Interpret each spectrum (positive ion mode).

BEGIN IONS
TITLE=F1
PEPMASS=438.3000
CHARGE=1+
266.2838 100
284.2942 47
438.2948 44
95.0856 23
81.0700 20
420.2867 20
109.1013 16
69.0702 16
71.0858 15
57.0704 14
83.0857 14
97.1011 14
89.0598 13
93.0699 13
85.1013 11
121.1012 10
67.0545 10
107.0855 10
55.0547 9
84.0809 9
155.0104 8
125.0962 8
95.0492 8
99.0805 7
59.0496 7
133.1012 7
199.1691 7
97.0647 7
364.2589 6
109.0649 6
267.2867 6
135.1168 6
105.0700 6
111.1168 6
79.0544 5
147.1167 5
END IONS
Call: A weak lead: LPE O-16:1, C21H44NO6P, [M+H]+. This scan alone may not settle the call. Retention 311 s.

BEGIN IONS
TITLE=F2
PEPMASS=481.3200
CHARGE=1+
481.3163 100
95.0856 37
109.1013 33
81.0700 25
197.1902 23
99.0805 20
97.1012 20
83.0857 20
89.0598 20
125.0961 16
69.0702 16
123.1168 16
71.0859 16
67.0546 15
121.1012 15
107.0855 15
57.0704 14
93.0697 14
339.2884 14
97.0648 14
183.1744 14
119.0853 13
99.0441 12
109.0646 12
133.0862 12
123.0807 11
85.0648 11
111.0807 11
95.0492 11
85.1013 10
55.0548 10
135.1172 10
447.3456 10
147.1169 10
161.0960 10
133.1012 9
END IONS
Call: Small ions: 109.1013 C8H13+, 99.0805 C6H11O+, 97.1012 C7H13+, 95.0856 C7H11+, 81.0700 C6H9+. Retention 310 s.

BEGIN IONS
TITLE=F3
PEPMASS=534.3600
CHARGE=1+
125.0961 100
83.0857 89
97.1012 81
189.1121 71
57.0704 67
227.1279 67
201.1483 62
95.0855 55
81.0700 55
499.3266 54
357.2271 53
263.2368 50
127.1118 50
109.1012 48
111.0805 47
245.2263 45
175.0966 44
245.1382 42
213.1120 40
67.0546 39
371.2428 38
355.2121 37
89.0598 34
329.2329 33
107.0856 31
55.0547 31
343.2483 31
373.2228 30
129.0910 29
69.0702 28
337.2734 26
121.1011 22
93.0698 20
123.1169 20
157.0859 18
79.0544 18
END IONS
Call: Small ions: 97.1012 C7H13+, 95.0855 C7H11+, 83.0857 C6H11+, 81.0700 C6H9+, 57.0704 C4H9+. Retention 314 s.

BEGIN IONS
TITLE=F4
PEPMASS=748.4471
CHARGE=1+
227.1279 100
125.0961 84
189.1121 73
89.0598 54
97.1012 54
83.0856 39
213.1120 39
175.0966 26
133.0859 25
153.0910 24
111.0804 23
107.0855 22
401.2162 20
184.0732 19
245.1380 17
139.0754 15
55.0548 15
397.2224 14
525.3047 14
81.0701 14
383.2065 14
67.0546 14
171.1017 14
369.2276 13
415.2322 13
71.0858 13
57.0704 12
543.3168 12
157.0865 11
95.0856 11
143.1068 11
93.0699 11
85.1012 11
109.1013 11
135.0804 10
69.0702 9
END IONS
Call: Tentative formulas, best first: C37H66NO14+, score 0.56. Top candidate: [M+NH4]+ of C37H62O14. Small ions: 133.0859 C6H13O3+, 107.0855 C8H11+, 97.1012 C7H13+, 89.0598 C4H9O2+, 83.0856 C6H11+. Possible markers: 133.0859 (polyethylene glycol unit), 89.0598 (polyethylene glycol unit). Retention 307 s.

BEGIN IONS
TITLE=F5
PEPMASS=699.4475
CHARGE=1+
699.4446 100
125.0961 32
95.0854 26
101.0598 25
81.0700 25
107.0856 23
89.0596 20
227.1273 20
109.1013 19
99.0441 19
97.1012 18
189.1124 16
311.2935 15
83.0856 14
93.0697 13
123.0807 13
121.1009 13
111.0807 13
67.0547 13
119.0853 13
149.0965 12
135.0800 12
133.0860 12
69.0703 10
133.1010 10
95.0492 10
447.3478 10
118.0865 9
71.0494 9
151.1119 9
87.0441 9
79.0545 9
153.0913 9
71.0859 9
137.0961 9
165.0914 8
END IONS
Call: Small ions: 107.0856 C8H11+, 101.0598 C5H9O2+, 95.0854 C7H11+, 89.0596 C4H9O2+, 81.0700 C6H9+. Possible markers: 89.0596 (polyethylene glycol unit). Retention 311 s.

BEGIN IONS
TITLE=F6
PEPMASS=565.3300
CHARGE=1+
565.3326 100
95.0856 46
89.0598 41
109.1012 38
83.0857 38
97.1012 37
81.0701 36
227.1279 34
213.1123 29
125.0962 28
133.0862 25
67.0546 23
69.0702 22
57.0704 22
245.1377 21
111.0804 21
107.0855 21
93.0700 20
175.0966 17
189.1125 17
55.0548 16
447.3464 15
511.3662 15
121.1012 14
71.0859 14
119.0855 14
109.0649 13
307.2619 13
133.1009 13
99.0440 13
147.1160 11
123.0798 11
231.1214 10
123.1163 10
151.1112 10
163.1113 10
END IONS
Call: Tentative formulas, best first: C31H50O7P+, score 0.57. Top candidate: [M+H]+ of C31H49O7P. If C31H50O7P+: fragment formulas: 109.1012 C8H13+, 95.0856 C7H11+. Retention 310 s.

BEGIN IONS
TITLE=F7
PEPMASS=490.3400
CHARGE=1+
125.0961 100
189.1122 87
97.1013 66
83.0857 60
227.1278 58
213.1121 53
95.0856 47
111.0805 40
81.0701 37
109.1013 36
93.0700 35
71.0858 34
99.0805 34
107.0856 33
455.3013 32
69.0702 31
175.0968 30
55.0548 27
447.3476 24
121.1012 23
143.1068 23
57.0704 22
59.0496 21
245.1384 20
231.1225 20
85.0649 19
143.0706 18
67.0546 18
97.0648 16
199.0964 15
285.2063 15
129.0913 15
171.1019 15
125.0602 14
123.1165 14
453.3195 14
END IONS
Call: Small ions: 111.0805 C7H11O+, 97.1013 C7H13+, 95.0856 C7H11+, 83.0857 C6H11+, 81.0701 C6H9+. Retention 308 s.

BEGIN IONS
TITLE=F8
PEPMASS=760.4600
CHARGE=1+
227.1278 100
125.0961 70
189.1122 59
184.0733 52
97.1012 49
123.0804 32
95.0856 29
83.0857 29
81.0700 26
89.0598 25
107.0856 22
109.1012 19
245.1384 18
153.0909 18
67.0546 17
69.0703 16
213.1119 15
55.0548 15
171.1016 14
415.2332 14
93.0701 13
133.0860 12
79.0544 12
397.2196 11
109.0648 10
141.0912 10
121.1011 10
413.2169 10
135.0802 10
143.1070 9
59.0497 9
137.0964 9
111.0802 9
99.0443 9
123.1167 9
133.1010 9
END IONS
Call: Small ions: 97.1012 C7H13+, 95.0856 C7H11+, 89.0598 C4H9O2+, 83.0857 C6H11+, 81.0700 C6H9+. Possible markers: 89.0598 (polyethylene glycol unit). Retention 310 s.

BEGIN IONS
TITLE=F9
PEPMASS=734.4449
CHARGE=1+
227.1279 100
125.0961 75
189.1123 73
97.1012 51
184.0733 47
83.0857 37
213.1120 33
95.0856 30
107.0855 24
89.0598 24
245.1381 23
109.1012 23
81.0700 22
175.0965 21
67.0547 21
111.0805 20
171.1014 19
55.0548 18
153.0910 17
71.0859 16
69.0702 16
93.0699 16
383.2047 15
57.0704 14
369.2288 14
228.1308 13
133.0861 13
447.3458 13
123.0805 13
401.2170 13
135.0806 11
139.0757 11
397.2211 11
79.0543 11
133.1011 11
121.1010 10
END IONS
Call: Tentative formulas, best first: C40H64NO11+, score 0.15; C33H69NO14P+, score 0.11. Small ions: 107.0855 C8H11+, 97.1012 C7H13+, 95.0856 C7H11+, 89.0598 C4H9O2+, 83.0857 C6H11+. Possible markers: 89.0598 (polyethylene glycol unit). Retention 312 s.

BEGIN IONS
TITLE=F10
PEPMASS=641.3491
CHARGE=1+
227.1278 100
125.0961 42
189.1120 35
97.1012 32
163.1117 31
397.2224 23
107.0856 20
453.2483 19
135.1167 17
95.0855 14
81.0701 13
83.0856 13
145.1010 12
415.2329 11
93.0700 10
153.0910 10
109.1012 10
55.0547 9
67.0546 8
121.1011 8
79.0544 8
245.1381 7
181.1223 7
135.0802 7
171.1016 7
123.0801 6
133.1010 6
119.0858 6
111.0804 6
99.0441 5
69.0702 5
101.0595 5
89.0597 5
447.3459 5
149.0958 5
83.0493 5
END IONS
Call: Tentative composition C31H54NaO12+. Another ion of the same compound would help confirm this. Retention 301 s.

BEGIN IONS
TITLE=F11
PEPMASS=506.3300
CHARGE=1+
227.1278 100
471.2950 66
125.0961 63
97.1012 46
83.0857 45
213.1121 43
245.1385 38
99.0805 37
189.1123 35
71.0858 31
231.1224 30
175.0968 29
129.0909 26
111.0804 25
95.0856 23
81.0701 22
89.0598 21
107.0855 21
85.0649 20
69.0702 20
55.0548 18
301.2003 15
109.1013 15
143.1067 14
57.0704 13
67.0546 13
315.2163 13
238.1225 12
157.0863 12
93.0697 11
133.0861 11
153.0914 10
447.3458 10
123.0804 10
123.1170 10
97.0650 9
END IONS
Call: Fragments: 471.2950 C25H43O8+, 227.1278 C12H19O4+, 97.1012 C7H13+. Likely formula C25H44O9 ([M+NH4]+, ion C25H48NO9+). Retention 308 s.

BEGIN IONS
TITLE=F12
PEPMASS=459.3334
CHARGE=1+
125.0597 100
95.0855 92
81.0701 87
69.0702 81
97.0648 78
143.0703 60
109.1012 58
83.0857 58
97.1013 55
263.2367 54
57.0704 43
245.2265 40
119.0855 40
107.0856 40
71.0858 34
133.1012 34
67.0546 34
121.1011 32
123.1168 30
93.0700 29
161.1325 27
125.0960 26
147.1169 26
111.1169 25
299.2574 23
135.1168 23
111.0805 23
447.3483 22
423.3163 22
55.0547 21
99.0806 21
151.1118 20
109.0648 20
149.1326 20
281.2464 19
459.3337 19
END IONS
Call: Tentative formulas, best first: C26H43N4O3+, score 0.29; C25H47O7+, score 0.11. Small ions: 125.0597 C7H9O2+, 97.0648 C6H9O+, 95.0855 C7H11+, 81.0701 C6H9+, 69.0702 C5H9+. Retention 306 s.

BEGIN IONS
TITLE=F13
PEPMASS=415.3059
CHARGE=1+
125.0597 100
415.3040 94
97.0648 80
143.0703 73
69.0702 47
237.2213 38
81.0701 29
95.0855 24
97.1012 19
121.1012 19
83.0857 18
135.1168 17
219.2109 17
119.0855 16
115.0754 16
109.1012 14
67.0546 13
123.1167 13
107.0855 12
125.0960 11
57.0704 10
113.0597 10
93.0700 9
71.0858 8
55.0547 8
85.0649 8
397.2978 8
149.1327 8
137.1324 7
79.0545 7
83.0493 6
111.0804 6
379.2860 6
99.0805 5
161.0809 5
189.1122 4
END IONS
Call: Tentative composition C23H43O6+. Another ion of the same compound would help confirm this. Retention 312 s.

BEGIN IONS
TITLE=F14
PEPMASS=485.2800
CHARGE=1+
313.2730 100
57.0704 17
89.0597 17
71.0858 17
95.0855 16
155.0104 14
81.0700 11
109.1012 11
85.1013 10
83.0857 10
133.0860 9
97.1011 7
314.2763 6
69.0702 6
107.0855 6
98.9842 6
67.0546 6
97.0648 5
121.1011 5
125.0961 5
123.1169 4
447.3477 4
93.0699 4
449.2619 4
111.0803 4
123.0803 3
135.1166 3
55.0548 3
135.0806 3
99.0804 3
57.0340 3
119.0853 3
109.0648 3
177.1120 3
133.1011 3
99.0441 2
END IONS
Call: Small ions: 95.0855 C7H11+, 89.0597 C4H9O2+, 81.0700 C6H9+, 71.0858 C5H11+, 57.0704 C4H9+. Possible markers: 89.0597 (polyethylene glycol unit). Retention 309 s.

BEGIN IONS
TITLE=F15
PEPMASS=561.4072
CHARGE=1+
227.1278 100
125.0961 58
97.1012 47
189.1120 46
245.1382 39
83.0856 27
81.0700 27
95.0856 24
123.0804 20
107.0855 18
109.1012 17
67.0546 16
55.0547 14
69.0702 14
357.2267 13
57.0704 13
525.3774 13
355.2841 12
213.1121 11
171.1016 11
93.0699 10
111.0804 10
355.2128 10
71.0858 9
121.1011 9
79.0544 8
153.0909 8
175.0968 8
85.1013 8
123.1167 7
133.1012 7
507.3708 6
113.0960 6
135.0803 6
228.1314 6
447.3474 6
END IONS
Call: Small ions: 107.0855 C8H11+, 97.1012 C7H13+, 95.0856 C7H11+, 83.0856 C6H11+, 81.0700 C6H9+. Retention 312 s.

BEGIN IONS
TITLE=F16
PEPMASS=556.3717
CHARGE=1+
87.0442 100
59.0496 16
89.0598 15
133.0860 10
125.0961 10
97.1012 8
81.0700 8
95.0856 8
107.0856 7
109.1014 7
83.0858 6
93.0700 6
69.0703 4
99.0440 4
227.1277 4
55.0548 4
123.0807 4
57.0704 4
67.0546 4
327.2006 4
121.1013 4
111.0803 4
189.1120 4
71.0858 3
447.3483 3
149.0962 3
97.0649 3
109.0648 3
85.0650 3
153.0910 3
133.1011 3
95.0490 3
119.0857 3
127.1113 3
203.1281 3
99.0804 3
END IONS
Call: Small ions: 133.0860 C6H13O3+, 97.1012 C7H13+, 89.0598 C4H9O2+, 87.0442 C4H7O2+, 59.0496 C3H7O+. Retention 305 s.

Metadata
Species: Homo sapiens
MS platform: Q Exactive
Method: C18 positive ESI, Q Exactive
Clinical group: healthy
Material: anal region
Extract: ethanol-water (9:1)
Title: Amerindians UrbanizationGradient
Accession: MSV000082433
